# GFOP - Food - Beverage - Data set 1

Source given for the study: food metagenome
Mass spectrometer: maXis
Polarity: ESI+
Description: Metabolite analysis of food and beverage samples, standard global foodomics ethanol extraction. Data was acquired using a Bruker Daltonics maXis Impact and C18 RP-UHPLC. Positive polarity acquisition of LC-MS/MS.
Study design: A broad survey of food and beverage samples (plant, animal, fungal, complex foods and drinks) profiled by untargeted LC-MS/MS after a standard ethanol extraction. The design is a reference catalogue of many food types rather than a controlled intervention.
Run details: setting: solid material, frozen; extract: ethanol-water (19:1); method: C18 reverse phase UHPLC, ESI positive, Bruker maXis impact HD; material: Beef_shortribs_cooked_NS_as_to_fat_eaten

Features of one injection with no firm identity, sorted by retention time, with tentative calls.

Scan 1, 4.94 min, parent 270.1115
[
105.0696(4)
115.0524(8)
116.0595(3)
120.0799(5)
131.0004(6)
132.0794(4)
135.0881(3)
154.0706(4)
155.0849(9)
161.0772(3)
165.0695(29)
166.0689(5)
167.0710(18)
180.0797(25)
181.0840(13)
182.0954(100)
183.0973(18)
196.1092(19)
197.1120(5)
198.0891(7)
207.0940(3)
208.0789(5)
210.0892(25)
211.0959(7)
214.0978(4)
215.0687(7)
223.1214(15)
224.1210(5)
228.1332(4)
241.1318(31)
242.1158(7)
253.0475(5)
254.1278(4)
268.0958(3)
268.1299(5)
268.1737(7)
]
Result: Ion formula probably C16H16NO3+. This ion alone may not settle the call.
Fragment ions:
105.0696 C8H9+
115.0524 C9H7+
120.0799 C8H10N+
155.0849 C12H11+
165.0695 C13H9+
167.0710 C9H11O3+
180.0797 C13H10N+
181.0840 C10H13O3+
182.0954 C13H12N+
196.1092 C14H14N+
198.0891 C13H12NO+
210.0892 C14H12NO+
215.0687 C13H11O3+
242.1158 C15H16NO2+

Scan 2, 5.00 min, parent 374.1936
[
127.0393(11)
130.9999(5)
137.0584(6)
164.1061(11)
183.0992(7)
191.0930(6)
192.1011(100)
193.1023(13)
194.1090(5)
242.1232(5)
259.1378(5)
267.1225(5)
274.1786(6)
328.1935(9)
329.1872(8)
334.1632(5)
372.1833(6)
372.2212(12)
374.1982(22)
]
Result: The ion is C21H28NO5+. A better scan would help confirm this.
Fragment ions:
127.0393 C6H7O3+
137.0584 C8H9O2+
164.1061 C10H14NO+
183.0992 C10H15O3+
192.1011 C11H14NO2+
267.1225 C14H19O5+
274.1786 C17H24NO2+
334.1632 C18H24NO5+
374.1982 precursor

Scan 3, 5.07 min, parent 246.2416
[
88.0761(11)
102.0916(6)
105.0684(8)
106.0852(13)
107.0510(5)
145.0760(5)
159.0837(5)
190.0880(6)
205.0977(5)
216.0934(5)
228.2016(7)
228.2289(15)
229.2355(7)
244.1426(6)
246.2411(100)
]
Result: Ion formula probably C14H32NO2+.

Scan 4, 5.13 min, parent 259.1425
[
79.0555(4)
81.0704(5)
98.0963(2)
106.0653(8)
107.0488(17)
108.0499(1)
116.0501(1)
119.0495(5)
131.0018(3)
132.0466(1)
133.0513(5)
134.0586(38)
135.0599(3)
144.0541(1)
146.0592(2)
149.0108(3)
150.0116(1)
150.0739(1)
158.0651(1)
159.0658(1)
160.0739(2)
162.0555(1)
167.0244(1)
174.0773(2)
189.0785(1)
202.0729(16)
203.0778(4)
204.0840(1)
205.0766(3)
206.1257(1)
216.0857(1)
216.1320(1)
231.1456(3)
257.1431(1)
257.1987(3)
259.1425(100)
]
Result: Ion C15H19N2O2+, likely [M+H]+ of C15H18N2O2; structure open.
Fragment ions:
79.0555 C6H7+
81.0704 C6H9+
98.0963 C6H12N+
106.0653 C7H8N+
107.0488 C7H7O+
119.0495 C8H7O+
134.0586 C8H8NO+
146.0592 C9H8NO+
160.0739 C10H10NO+
231.1456 C14H19N2O+
259.1425 precursor

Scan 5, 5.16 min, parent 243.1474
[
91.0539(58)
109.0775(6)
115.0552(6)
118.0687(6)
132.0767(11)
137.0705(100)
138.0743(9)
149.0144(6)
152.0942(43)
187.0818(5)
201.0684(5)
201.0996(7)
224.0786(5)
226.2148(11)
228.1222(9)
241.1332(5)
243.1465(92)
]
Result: Ion C15H19N2O+, likely [M+H]+ of C15H18N2O; structure open.
Fragment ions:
91.0539 C7H7+
115.0552 C9H7+
137.0705 C7H9N2O+
201.0996 C12H13N2O+
243.1465 precursor

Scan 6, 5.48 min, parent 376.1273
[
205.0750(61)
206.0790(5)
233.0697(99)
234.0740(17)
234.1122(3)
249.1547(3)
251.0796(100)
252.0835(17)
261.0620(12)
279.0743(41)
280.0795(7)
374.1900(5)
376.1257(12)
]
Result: Ion formula probably C21H18N3O4+.
Ranked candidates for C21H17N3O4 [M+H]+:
O=C(O)C1CCCN1C(=O)c1cc2c([nH]c3ccccc32)c(-c2ccoc2)n1 (in silico), p=14%
other, p=86%
Fragment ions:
205.0750 C14H9N2+
233.0697 C15H9N2O+
251.0796 C15H11N2O2+
261.0620 C16H9N2O2+
279.0743 C16H11N2O3+
376.1257 precursor

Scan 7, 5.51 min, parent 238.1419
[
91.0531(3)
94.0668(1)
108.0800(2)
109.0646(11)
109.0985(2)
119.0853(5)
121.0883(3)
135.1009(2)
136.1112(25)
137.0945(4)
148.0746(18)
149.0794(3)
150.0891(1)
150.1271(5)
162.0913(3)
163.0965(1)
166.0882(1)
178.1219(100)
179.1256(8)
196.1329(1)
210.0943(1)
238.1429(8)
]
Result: Ion C13H20NO3+, likely [M+H]+ of C13H19NO3; structure open.
Fragment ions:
109.0646 C7H9O+
119.0853 C9H11+
136.1112 C9H14N+
137.0945 C9H13O+
148.0746 C9H10NO+
150.1271 C10H16N+
178.1219 C11H16NO+
238.1429 precursor

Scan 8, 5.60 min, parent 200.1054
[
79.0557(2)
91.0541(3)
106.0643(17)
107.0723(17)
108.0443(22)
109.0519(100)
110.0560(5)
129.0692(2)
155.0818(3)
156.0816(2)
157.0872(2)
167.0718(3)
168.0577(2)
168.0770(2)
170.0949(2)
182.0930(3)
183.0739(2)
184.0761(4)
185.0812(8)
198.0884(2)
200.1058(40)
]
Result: [M+H]+ of C13H13NO; a weak lead is 3-(4-methylanilino)phenol, Cc1ccc(Nc2cccc(O)c2)cc1 or something close to it. Likely class: Benzene and substituted derivatives.
Fragment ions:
106.0643 C7H8N+
108.0443 C6H6NO+
184.0761 C12H10NO+
200.1058 precursor

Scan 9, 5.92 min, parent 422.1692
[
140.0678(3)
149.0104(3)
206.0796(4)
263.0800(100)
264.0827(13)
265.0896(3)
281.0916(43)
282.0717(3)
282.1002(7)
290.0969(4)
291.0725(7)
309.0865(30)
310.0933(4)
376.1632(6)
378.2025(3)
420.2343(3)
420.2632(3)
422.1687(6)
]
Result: Ion C23H24N3O5+, likely [M+H]+ of C23H23N3O5; structure open. Likely class: Harmala alkaloids.
Ranked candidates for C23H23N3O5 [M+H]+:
CC(C)CC(NC(=O)c1cc2c([nH]c3ccccc32)c(-c2ccc(CO)o2)n1)C(=O)O (in silico), p=11%
CCC(C)C(NC(=O)c1cc2c([nH]c3ccccc32)c(-c2ccc(CO)o2)n1)C(=O)O (in silico), p=8%
other, p=81%
Fragment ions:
263.0800 C16H11N2O2+
291.0725 C17H11N2O3+
376.1632 C22H22N3O3+
422.1687 precursor

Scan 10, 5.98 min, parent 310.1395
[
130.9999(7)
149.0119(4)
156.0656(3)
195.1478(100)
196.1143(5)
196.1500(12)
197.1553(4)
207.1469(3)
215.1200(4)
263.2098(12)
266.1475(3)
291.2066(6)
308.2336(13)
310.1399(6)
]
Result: The ion is C17H21NNaO3+. This ion alone may not settle the call. Some main peaks are unassigned, so the spectrum may be mixed.

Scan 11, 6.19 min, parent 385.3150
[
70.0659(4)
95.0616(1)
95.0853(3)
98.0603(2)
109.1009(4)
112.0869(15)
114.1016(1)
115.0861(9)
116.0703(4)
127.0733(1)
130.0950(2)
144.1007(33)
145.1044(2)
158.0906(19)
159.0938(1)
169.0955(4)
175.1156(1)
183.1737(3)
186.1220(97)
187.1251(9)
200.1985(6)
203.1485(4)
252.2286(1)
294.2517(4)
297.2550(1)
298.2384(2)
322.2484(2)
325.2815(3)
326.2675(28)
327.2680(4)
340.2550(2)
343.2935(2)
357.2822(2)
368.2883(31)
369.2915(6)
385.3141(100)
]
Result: Likely Ethyl lauroyl arginate, CCCCCCCCCCCC(=O)NC(CCCN=C(N)N)C(=O)OCC or a close isomer (C20H40N4O3, [M+H]+). Likely class: Carboxylic acids and derivatives.
Ranked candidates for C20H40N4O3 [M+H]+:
Ethyl lauroyl arginate, CCCCCCCCCCCC(=O)NC(CCCN=C(N)N)C(=O)OCC, p=79%
other, p=21%
Fragment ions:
70.0659 C4H8N+
109.1009 C8H13+
112.0869 C5H10N3+
115.0861 C5H11N2O+
116.0703 C5H10NO2+
144.1007 C7H14NO2+
158.0906 C6H12N3O2+
169.0955 C8H13N2O2+
186.1220 C8H16N3O2+
203.1485 C8H19N4O2+
294.2517 C17H32N3O+
326.2675 C19H36NO3+
368.2883 C20H38N3O3+
385.3141 precursor

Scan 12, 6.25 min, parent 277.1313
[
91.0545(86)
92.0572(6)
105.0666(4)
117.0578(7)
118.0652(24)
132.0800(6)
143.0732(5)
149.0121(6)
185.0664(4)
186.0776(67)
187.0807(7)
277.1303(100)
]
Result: Ion formula probably C18H17N2O+.
Fragment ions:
91.0545 C7H7+
118.0652 C8H8N+
132.0800 C9H10N+
277.1303 precursor

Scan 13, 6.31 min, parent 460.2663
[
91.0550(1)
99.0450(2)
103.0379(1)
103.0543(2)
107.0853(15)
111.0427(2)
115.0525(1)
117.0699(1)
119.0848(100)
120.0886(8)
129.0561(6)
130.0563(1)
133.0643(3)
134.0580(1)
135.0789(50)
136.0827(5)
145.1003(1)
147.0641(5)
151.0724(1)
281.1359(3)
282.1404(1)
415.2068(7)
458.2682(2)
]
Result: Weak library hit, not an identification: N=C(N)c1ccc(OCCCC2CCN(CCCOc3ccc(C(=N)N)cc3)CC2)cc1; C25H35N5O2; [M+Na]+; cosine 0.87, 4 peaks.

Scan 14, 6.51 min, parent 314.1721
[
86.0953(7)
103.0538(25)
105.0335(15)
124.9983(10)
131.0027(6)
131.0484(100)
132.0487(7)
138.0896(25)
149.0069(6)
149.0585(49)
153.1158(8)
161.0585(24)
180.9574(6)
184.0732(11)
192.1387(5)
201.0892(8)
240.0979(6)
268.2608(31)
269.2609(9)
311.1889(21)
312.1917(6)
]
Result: Ion formula probably C19H24NO3+. A better scan would help confirm this.
Fragment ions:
86.0953 C5H12N+
103.0538 C8H7+
105.0335 C7H5O+
131.0484 C9H7O+
138.0896 C8H12NO+
149.0585 C9H9O2+
161.0585 C10H9O2+
184.0732 C12H10NO+
192.1387 C12H18NO+
201.0892 C13H13O2+
240.0979 C15H14NO2+

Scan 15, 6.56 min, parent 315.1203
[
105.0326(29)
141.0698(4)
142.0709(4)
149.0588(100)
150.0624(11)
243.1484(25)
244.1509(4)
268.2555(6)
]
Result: [M+H]+ of C18H18O5; best candidate, uncertain: Diethylene glycol dibenzoate, O=C(OCCOCCOC(=O)c1ccccc1)c1ccccc1.
Ranked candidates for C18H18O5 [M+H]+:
Diethylene glycol dibenzoate, O=C(OCCOCCOC(=O)c1ccccc1)c1ccccc1, p=67%
other, p=33%
Fragment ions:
105.0326 C7H5O+
141.0698 C11H9+
149.0588 C9H9O2+

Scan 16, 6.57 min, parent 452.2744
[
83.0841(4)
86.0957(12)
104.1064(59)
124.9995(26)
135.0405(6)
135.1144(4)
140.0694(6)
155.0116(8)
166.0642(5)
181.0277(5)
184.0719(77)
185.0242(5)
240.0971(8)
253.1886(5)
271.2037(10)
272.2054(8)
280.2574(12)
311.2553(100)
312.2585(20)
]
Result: The ion is C21H43NO7P+. Likely class: Glycerophospholipids. A better scan would help confirm this.
Fragment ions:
83.0841 C6H11+
86.0957 C5H12N+
104.1064 C5H14NO+
124.9995 C2H6O4P+
135.1144 C10H15+
140.0694 C7H10NO2+
166.0642 C12H8N+
184.0719 C5H15NO4P+
240.0971 C8H19NO5P+
253.1886 C12H30O3P+
271.2037 C19H27O+
311.2553 C19H35O3+
